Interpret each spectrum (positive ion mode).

{"spectrum_id": 1, "precursor_mz": 302.1353, "charge": "1+", "energy": 40, "data": [[71.0497,30,"C4H7O+"],[81.0453,18,"C4H5N2+"],[97.0291,6,"C5H5O2+"],[98.0606,28,"C5H8NO+"],[99.0444,26,"C5H7O2+"],[102.9482,7],[116.0711,21,"C5H10NO2+"],[122.0715,19,"C6H8N3+"],[140.0817,91,"C6H10N3O+"],[160.1331,7,"C8H18NO2+"],[164.1071,14,"C10H14NO+"],[176.0711,8,"C10H10NO2+"],[178.0872,7,"C10H12NO2+"],[188.0928,7,"C8H14NO4+"],[199.9782,13],[216.8262,10],[216.8513,40],[220.1708,14],[223.9765,9],[235.1080,14],[250.1073,6],[302.1349,100,"precursor"]]}
Interpretation: Tentative composition C12H20N3O6+. The spectrum may be mixed. Observed at 1.9 min.

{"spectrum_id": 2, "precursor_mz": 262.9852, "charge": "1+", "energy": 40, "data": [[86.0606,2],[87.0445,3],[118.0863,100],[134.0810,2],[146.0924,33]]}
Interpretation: No annotation. The spectrum may be mixed. Observed at 1.9 min.

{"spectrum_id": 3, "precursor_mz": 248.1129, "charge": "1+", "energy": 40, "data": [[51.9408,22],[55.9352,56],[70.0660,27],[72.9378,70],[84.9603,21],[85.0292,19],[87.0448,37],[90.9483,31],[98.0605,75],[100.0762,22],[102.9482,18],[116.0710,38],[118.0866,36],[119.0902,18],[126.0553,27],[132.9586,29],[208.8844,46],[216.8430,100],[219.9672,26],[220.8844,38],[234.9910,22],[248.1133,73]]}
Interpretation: Tentative composition C10H18NO6+. This scan alone may not settle the call. Some main peaks are unassigned, so the spectrum may be mixed. The spectrum may be mixed. Observed at 1.9 min.

{"spectrum_id": 4, "precursor_mz": 129.0548, "charge": "1+", "energy": 40, "data": [[52.0255,29],[61.2547,35],[62.3588,33],[68.9981,77,"C3HO2+"],[80.3999,33],[87.0447,100,"C4H7O2+"],[98.4622,29]]}
Interpretation: Tentative composition C6H9O3+. Observed at 1.9 min.

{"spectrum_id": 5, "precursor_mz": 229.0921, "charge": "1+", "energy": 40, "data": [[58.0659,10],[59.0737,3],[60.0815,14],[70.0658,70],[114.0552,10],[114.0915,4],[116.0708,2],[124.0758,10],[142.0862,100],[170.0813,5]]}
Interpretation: Fragments with one fitting formula: 114.0552 C5H8NO2+, 70.0658 C4H8N+, 60.0815 C3H10N+, 58.0659 C3H8N+. Often a marker: 70.0658 (proline immonium); isomers are possible. The spectrum may be mixed. Observed at 1.9 min.

{"spectrum_id": 6, "precursor_mz": 263.1715, "charge": "1+", "energy": 40, "data": [[72.9377,2],[87.0443,3],[100.0761,2],[118.0863,100,"C5H12NO2+"],[146.0922,33,"C5H12N3O2+"],[218.0440,2],[263.1731,5,"precursor"]]}
Interpretation: Tentative composition C10H23N4O4+. This ion alone may not settle the call. Observed at 1.9 min.

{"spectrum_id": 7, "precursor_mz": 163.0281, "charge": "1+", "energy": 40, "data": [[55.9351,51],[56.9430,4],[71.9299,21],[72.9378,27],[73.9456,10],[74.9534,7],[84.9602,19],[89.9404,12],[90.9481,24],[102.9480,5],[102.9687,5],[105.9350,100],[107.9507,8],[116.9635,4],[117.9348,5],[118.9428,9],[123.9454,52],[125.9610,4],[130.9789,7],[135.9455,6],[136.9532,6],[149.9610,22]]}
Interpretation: Reads as inorganic or metal-containing ion. The spectrum may be mixed. Observed at 1.9 min.

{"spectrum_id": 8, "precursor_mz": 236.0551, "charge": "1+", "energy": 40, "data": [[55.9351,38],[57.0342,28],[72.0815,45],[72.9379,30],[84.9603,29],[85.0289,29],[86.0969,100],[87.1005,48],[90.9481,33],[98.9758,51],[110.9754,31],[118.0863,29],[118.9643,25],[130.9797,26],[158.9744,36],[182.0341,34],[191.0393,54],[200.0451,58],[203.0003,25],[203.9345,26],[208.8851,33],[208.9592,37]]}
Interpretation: Fragments with one fitting formula: 85.0289 C4H5O2+, 57.0342 C3H5O+. The spectrum may be mixed. Observed at 1.9 min.

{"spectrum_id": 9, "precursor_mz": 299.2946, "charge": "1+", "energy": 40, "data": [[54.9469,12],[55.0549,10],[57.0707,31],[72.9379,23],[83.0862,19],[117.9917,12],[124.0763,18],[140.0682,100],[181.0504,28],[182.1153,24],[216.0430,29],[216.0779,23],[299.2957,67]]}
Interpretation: Fragments with one fitting formula: 83.0862 C6H11+, 57.0707 C4H9+, 55.0549 C4H7+. Observed at 2.0 min.

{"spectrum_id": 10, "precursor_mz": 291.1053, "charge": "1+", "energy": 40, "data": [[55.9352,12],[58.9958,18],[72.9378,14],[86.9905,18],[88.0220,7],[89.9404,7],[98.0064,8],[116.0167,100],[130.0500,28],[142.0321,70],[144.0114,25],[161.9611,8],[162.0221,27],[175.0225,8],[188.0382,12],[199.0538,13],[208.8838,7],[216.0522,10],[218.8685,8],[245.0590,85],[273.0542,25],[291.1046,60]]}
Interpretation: Fragments with one fitting formula: 130.0500 C5H8NO3+. The spectrum may be mixed. Observed at 2.0 min.

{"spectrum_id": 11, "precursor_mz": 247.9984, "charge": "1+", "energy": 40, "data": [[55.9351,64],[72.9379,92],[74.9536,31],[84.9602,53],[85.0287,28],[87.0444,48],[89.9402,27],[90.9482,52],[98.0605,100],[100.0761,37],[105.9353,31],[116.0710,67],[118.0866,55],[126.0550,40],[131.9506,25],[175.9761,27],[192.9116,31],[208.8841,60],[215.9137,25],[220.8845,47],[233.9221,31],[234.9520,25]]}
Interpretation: Reads as inorganic or metal-containing ion. The spectrum may be mixed. Observed at 2.0 min.

{"spectrum_id": 12, "precursor_mz": 303.1553, "charge": "1+", "energy": 40, "data": [[55.0550,4,"C4H7+"],[55.9351,3],[70.0658,4,"C4H8N+"],[71.0498,24,"C4H7O+"],[72.9379,5],[84.9606,3],[98.0604,22,"C5H8NO+"],[99.0445,24,"C5H7O2+"],[116.0707,17,"C5H10NO2+"],[138.0545,3,"C7H8NO2+"],[148.0767,3,"C9H10NO+"],[174.0769,5,"C7H12NO4+"],[176.0716,8,"C10H10NO2+"],[188.0923,9,"C8H14NO4+"],[215.9487,26],[218.0809,4,"C12H12NO3+"],[235.1084,12,"C12H15N2O3+"],[238.1070,4,"C12H16NO4+"],[250.1078,8,"C13H16NO4+"],[285.1462,4,"C13H21N2O5+"],[300.9569,9],[303.1553,100,"precursor"]]}
Interpretation: The ion is C13H23N2O6+. Observed at 2.0 min.

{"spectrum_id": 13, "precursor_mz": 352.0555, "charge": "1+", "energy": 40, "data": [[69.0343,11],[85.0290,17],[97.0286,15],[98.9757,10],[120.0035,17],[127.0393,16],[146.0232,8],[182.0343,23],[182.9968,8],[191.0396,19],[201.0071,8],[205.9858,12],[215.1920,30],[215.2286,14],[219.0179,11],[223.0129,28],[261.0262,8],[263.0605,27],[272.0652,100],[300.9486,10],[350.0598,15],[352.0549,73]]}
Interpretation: Losses from the precursor: C5H7NO3 to 223.0129. Fragments with one fitting formula: 127.0393 C6H7O3+, 97.0286 C5H5O2+, 85.0290 C4H5O2+, 69.0343 C4H5O+. Observed at 2.0 min.

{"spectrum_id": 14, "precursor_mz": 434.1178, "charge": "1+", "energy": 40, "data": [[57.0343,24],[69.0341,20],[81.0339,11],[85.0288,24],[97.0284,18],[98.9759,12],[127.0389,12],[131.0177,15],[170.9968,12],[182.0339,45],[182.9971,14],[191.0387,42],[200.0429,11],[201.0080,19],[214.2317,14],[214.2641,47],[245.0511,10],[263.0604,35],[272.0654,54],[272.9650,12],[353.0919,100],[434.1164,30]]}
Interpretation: Losses from the precursor: C6H10O5 to 272.0654. Fragments with one fitting formula: 85.0288 C4H5O2+, 81.0339 C5H5O+, 69.0341 C4H5O+, 57.0343 C3H5O+. Observed at 2.1 min.

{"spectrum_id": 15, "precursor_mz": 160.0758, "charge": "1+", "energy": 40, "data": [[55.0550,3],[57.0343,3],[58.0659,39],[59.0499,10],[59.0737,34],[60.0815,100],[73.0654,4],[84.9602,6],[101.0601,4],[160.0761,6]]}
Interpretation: Tentative composition C10H10NO+. Possibly formed in the source. The spectrum may be mixed. Observed at 2.1 min.

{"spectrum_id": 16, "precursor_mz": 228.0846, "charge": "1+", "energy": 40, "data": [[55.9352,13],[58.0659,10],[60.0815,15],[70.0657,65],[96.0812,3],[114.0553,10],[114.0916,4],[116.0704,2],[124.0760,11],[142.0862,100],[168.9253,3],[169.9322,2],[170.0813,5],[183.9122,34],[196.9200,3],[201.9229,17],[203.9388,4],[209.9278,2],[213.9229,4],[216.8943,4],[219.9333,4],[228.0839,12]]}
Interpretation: Fragments with one fitting formula: 114.0553 C5H8NO2+, 70.0657 C4H8N+, 60.0815 C3H10N+, 58.0659 C3H8N+. Often a marker: 70.0657 (proline immonium); isomers are possible. The spectrum may be mixed. Observed at 2.1 min.

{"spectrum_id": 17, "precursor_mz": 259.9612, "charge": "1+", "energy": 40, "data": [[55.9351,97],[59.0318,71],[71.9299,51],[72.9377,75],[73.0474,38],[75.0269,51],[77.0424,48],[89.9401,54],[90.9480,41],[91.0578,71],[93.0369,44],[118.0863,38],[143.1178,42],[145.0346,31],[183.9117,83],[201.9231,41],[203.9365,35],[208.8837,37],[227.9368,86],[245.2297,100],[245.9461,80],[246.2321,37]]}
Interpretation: Reads as iron adduct ion (FeC4H11NO6Cl+). The spectrum may be mixed. Observed at 2.1 min.

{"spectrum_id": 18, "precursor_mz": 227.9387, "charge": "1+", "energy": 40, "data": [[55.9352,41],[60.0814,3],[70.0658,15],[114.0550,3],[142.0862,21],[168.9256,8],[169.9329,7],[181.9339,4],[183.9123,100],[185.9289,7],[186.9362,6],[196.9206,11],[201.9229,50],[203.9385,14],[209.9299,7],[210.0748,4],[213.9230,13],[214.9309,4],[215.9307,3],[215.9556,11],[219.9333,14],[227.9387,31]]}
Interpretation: Reads as inorganic or metal-containing ion. Observed at 2.1 min.

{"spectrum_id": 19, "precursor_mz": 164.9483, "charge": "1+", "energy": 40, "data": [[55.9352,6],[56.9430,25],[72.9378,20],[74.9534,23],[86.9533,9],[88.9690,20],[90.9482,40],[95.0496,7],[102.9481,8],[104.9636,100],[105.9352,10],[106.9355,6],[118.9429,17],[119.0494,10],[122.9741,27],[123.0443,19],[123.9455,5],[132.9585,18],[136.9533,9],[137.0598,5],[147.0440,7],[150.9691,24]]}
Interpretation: Reads as inorganic or metal-containing ion. The spectrum may be mixed. Observed at 2.1 min.

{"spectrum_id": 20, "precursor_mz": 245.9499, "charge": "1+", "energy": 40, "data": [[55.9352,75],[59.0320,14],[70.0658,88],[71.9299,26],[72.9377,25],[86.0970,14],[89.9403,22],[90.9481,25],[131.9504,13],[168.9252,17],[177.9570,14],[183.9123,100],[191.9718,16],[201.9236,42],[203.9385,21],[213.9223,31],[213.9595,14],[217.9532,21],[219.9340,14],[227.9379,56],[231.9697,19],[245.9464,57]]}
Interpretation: Reads as inorganic or metal-containing ion. The spectrum may be mixed. Observed at 2.1 min.

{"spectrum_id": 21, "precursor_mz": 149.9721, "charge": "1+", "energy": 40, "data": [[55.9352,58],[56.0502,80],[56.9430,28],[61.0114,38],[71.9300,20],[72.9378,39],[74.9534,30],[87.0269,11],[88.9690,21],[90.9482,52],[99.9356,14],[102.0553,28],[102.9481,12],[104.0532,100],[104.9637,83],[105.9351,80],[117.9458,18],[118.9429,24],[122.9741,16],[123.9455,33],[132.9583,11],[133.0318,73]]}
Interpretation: Not annotated. The spectrum may be mixed. Observed at 2.2 min.

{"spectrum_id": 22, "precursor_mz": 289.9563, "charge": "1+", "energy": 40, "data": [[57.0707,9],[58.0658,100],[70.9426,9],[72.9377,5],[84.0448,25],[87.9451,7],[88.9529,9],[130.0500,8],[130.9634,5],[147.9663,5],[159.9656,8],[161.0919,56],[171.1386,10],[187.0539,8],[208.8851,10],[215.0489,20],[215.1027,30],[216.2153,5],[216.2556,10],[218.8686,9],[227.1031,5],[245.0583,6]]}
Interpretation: Fragments with one fitting formula: 84.0448 C4H6NO+, 58.0658 C3H8N+, 57.0707 C4H9+. Often a marker: 84.0448 (glutamate or glutamine fragment); isomers are possible. The spectrum may be mixed. Observed at 2.2 min.

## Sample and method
Organism: Triticum aestivum
Instrument: Thermo Q Exactive HF-X Orbitrap
Material: grain
Strain: Zhengmai 7698
Extract: 80% methanol
Method: positive polarity, C18
Run details: cultivar: ZM7698; sample source: wheat grains
Title: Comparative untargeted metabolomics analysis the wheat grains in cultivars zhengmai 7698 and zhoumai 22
